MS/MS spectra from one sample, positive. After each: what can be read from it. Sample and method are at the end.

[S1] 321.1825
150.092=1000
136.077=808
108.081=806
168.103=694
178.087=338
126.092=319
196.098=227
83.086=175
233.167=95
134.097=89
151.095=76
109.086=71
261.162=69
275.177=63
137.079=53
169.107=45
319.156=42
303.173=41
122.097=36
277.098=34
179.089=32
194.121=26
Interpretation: Likely formula C17H24N2O4 ([M+H]+, ion C17H25N2O4+). A better scan would help confirm this. Confidence 0.84. RT = 236 s.
Assigned peaks: 83.086 C6H11+; 108.081 C7H10N+; 126.092 C7H12NO+; 134.097 C9H12N+; 136.077 C8H10NO+; 150.092 C9H12NO+; 168.103 C9H14NO2+; 178.087 C10H12NO2+; 196.098 C10H14NO3+; 233.167 C14H21N2O+ loss of C3H4O3; 261.162 C15H21N2O2+ loss of C2H4O2; 275.177 C16H23N2O2+ loss of CH2O2; 303.173 C17H23N2O3+ loss of H2O

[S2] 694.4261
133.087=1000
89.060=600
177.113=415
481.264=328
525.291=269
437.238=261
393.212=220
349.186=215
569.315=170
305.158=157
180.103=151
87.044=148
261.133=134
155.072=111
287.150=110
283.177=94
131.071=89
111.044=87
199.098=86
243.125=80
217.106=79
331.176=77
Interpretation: By mass alone: 89.060 C4H9O2+, 87.044 C4H7O2+. Often a marker: 89.060 (polyethylene glycol unit); isomers are possible. RT = 236 s

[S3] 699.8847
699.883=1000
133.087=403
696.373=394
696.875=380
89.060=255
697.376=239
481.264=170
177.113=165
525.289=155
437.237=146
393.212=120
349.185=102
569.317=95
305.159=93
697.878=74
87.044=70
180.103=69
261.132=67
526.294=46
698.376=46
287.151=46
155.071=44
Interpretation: By mass alone: 89.060 C4H9O2+, 87.044 C4H7O2+. Often a marker: 89.060 (polyethylene glycol unit); isomers are possible. RT = 237 s

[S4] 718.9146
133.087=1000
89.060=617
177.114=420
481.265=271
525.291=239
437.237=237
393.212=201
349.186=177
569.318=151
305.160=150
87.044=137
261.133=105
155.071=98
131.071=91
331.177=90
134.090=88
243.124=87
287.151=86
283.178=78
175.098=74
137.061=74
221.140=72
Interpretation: By mass alone: 89.060 C4H9O2+, 87.044 C4H7O2+. Often a marker: 89.060 (polyethylene glycol unit); isomers are possible. RT = 238 s

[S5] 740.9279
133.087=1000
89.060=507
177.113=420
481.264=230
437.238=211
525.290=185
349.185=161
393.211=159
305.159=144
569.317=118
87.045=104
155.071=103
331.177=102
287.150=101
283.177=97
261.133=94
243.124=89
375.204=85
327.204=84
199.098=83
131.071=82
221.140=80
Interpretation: By mass alone: 89.060 C4H9O2+, 87.045 C4H7O2+. Often a marker: 89.060 (polyethylene glycol unit); isomers are possible. RT = 238 s

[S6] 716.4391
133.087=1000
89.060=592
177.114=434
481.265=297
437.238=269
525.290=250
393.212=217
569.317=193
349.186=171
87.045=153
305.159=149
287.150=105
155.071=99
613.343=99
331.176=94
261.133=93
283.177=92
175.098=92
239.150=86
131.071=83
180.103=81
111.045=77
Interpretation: By mass alone: 89.060 C4H9O2+, 87.045 C4H7O2+. Often a marker: 89.060 (polyethylene glycol unit); isomers are possible. Formula candidates: C40H62NO10+ 0.14. RT = 238 s

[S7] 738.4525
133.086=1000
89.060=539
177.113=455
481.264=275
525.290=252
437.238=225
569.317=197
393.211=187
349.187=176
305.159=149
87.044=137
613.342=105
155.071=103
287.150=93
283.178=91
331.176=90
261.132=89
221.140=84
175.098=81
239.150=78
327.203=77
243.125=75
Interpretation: By mass alone: 89.060 C4H9O2+, 87.044 C4H7O2+. Often a marker: 89.060 (polyethylene glycol unit); isomers are possible. RT = 239 s

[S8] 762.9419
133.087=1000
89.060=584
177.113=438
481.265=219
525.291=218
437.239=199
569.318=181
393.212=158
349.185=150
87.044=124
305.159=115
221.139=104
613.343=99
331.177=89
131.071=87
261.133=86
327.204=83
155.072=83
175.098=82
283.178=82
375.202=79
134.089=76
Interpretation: By mass alone: 89.060 C4H9O2+, 87.044 C4H7O2+. Often a marker: 89.060 (polyethylene glycol unit); isomers are possible. RT = 241 s

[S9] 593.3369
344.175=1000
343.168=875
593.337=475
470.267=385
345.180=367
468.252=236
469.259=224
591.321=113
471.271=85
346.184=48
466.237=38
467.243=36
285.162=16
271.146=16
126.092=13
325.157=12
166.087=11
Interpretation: Likely formula C33H44N4O6 ([M+H]+, ion C33H45N4O6+). A better scan would help confirm this. Confidence 0.82. RT = 244 s.
Assigned peaks: 344.175 C22H22N3O+; 469.259 C28H37O6+; 593.337 C33H45N4O6+ (precursor)
Candidates for C33H44N4O6 [M+H]+, with the chance of each: CCC1=C(C)C(=O)NC1CC1=NC(=Cc2[nH]c(CC3NC(=O)C(CC)C3C)c(C)c2CCC(=O)O)C(CCC(=O)O)=C1C (in silico) 0.10; CCC=C(C)C(Cc1[nH]c(C=C2N=C(CC3NC(=O)C(C)=C3CC)C(C)=C2CCC(=O)O)c(CCC(=O)O)c1C)NC=O 0.03; none of these 0.87

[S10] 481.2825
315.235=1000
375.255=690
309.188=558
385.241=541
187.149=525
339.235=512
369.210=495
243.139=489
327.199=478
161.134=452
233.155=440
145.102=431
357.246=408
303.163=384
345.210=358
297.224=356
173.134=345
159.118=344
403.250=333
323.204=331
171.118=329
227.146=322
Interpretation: Tentative composition C26H41O8+. Confidence 0.76. RT = 244 s.
Assigned peaks: 145.102 C11H13+; 159.118 C12H15+; 161.134 C12H17+; 171.118 C13H15+; 173.134 C13H17+; 187.149 C14H19+; 233.155 C15H21O2+; 243.139 C16H19O2+; 309.188 C14H29O7+; 315.235 C21H31O2+; 323.204 C15H31O7+; 327.199 C14H31O8+; 357.246 C23H33O3+; 369.210 C23H29O4+; 375.255 C23H35O4+; 385.241 C24H33O4+ loss of C2H8O4; 403.250 C24H35O5+ loss of C2H6O3

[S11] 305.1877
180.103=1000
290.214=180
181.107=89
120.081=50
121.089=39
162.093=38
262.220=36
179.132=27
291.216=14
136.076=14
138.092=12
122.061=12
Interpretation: Formula candidates: C17H25N2O3+ 0.17. RT = 250 s

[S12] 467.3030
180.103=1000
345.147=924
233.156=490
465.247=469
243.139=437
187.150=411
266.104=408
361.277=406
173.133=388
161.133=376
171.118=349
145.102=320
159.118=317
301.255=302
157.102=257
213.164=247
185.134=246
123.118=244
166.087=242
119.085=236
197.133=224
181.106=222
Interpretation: By mass alone: 123.118 C9H15+. RT = 251 s

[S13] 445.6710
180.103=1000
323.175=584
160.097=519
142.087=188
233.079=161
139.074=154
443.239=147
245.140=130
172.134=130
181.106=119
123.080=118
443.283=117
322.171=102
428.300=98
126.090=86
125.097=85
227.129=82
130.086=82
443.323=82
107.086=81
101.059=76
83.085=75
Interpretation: By mass alone: 107.086 C8H11+, 83.085 C6H11+. RT = 256 s

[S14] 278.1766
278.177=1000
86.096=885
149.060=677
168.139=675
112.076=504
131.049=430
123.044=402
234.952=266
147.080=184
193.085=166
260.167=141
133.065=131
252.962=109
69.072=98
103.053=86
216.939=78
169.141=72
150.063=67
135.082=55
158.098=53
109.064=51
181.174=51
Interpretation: Likely O=C(CCCCc1ccc(O)c(O)c1)N1CCCCC1 (C16H23NO3, [M+H]+). Confidence 0.74. RT = 257 s.
Assigned peaks: 69.072 C5H9+; 86.096 C5H12N+; 103.053 C8H7+; 109.064 C7H9O+; 112.076 C6H10NO+; 123.044 C7H7O2+; 131.049 C9H7O+; 133.065 C9H9O+; 135.082 C9H11O+; 147.080 C10H11O+; 149.060 C9H9O2+; 158.098 C11H12N+; 168.139 C10H18NO+; 193.085 C11H13O3+ loss of C5H11N; 260.167 C16H22NO2+ loss of H2O; 278.177 C16H24NO3+ (precursor)
Candidates for C16H23NO3 [M+H]+, with the chance of each: O=C(CCCCc1ccc(O)c(O)c1)N1CCCCC1 0.74; none of these 0.26

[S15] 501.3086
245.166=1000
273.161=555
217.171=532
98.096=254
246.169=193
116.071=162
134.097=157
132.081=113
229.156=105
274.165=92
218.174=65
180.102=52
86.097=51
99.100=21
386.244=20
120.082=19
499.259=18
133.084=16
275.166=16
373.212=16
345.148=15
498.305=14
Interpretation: By mass alone: 116.071 C5H10NO2+, 98.096 C6H12N+, 86.097 C5H12N+. RT = 257 s

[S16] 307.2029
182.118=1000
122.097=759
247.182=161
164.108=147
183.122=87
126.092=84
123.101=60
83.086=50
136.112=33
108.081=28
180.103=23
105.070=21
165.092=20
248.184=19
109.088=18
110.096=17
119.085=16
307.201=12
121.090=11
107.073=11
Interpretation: Tentative composition C17H27N2O3+. Confidence 0.51. RT = 259 s.
Assigned peaks: 83.086 C6H11+; 122.097 C8H12N+; 126.092 C7H12NO+; 164.108 C10H14NO+; 182.118 C10H16NO2+; 247.182 C15H23N2O+ loss of C2H4O2; 307.201 C17H27N2O3+ (precursor)

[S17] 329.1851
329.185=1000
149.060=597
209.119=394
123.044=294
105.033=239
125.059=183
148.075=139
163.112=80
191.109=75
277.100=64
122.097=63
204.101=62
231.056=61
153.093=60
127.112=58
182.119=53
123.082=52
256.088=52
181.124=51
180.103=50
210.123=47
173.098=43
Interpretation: Formula candidates: C19H25N2O3+ 0.26. RT = 259 s

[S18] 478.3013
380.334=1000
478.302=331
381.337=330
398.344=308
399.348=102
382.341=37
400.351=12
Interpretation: Tentative composition C27H44NO4S+. Confidence 0.63. RT = 263 s.
Assigned peaks: 380.334 C27H42N+ loss of H2O4S; 398.344 C27H44NO+ loss of SO3; 478.302 C27H44NO4S+ (precursor)

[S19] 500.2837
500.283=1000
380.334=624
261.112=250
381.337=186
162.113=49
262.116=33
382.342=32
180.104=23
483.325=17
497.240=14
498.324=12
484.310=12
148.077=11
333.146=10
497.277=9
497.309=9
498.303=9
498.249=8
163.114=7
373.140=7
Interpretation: Tentative composition C27H43NNaO4S+. RT = 264 s

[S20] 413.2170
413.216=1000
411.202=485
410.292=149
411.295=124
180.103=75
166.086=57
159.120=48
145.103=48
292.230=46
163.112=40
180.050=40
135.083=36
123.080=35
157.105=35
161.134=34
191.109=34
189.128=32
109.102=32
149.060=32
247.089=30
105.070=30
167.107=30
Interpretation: Tentative composition C19H34NaO8+. This ion alone may not settle the call. RT = 265 s

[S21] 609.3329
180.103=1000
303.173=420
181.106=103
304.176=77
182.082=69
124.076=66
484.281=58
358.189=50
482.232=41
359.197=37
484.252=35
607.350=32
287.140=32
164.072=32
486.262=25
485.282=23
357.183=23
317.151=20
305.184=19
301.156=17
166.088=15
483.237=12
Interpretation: Likely formula C33H44N4O7 ([M+H]+, ion C33H45N4O7+). A better scan would help confirm this. Confidence 0.80. RT = 265 s.
Assigned peaks: 124.076 C7H10NO+; 180.103 C10H14NO2+; 182.082 C9H12NO3+
Candidates for C33H44N4O7 [M+H]+, with the chance of each: CCC1=C(C)C(Cc2[nH]c(Cc3[nH]c(CC4NC(=O)C(C)=C4CCO)c(C)c3CCC(=O)O)c(CCC(=O)O)c2C)NC1=O 0.22; CC=C1C(=O)NC(Cc2[nH]c(Cc3[nH]c(=CC4NC(=O)C(C)C4CC)c(=CO)c3CCC(=O)O)c(CCC(=O)O)c2C)C1C 0.03; CCC1C(=O)NC(Cc2[nH]c(Cc3[nH]c(C=C4NC(=O)C(C)C4CC)c(C)c3CCC(=O)O)c(CCC(=O)O)c2C)C1=CO 0.03; none of these 0.72

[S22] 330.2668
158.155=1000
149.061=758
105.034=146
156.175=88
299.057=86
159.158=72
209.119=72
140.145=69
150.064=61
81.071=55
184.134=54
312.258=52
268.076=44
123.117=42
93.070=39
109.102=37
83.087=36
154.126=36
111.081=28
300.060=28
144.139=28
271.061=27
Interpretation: Tentative composition C18H36NO4+. A better scan would help confirm this. Confidence 0.90. RT = 266 s.
Assigned peaks: 81.071 C6H9+; 105.034 C7H5O+; 123.117 C9H15+; 140.145 C9H18N+; 149.061 C9H9O2+; 156.175 C10H22N+; 158.155 C9H20NO+; 184.134 C10H18NO2+

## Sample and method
Organism: Homo sapiens
Instrument: impact
Run details: material: feces; method: C18 reverse phase, positive ESI, Bruker Maxis Impact; clinical group: type 1 diabetes; extract: methanol-water (1:1)
Project: SEED Grants - - Fecal
